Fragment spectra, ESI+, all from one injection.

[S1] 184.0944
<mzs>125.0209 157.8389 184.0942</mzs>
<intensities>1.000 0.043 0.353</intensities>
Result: Precursor loses C3H9N to 125.0209. Best ion formula, uncertain: C7H15NNaO3+. A better scan would help confirm this. Eluted at 1.2 min.

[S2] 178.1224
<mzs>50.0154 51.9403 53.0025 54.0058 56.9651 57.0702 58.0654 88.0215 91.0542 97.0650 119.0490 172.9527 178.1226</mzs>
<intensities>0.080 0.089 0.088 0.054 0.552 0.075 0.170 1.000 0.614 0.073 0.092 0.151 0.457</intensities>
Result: Composition C11H16NO+; not identified further. Much of the strong signal is not assigned to this ion. Eluted at 7.2 min.

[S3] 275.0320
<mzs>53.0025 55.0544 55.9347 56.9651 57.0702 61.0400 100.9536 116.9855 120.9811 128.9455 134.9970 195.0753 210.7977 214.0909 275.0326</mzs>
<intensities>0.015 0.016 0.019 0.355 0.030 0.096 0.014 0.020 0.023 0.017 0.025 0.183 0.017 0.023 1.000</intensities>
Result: Precursor loses SO3 to 195.0753. Small ions: 57.0702 C4H9+. Eluted at 7.7 min.

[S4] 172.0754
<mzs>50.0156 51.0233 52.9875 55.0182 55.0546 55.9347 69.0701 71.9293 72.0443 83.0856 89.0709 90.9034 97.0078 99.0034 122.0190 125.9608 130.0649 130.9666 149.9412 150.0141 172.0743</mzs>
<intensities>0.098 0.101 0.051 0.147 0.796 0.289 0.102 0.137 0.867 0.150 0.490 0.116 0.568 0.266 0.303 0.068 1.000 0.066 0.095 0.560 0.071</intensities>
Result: Precursor loses C2H2O to 130.0649. Composition C11H10NO+; not identified further. Eluted at 8.0 min.

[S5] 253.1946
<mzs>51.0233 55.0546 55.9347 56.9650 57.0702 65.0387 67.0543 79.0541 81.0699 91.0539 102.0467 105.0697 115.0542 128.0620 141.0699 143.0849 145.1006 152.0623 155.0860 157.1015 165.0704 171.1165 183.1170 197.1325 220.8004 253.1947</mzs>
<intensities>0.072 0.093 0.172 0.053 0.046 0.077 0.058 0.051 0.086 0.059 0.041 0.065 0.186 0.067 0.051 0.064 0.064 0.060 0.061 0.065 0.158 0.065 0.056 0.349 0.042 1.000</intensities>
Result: Precursor loses C4H8 to 197.1325. Fragments: 197.1325 C15H17+, 115.0542 C9H7+. Best ion formula, uncertain: C19H25+. Eluted at 8.3 min.

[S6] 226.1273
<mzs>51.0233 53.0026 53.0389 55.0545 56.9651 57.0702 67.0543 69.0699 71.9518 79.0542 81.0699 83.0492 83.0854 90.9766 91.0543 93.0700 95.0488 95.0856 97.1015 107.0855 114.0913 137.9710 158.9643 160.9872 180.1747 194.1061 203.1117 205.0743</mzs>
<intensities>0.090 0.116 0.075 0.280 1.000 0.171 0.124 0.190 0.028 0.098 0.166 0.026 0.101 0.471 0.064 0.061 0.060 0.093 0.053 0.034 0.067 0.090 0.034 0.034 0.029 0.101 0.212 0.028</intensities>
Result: Small ions: 95.0856 C7H11+, 83.0854 C6H11+, 81.0699 C6H9+, 79.0542 C6H7+, 69.0699 C5H9+, 67.0543 C5H7+, 57.0702 C4H9+, 55.0545 C4H7+. Eluted at 9.5 min.

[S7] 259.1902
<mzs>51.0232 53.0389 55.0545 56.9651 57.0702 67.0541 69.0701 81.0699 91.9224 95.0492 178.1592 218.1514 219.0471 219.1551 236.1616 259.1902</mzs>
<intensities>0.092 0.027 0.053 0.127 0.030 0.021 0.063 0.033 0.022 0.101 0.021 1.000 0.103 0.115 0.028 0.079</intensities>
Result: Assigned ions: 95.0492 C6H7O+, 69.0701 C5H9+, 51.0232 C4H3+. Likely formula C14H26O4 ([M+H]+, ion C14H27O4+). Eluted at 10.7 min.

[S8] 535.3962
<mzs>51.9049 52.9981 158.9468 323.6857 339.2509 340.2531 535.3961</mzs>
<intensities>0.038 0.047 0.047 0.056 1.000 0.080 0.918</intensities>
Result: Best ion formula, uncertain: C30H56NaO6+. Eluted at 15.5 min.

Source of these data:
Organism or sample type: Homo sapiens
Acquired on: Q Exactive
Run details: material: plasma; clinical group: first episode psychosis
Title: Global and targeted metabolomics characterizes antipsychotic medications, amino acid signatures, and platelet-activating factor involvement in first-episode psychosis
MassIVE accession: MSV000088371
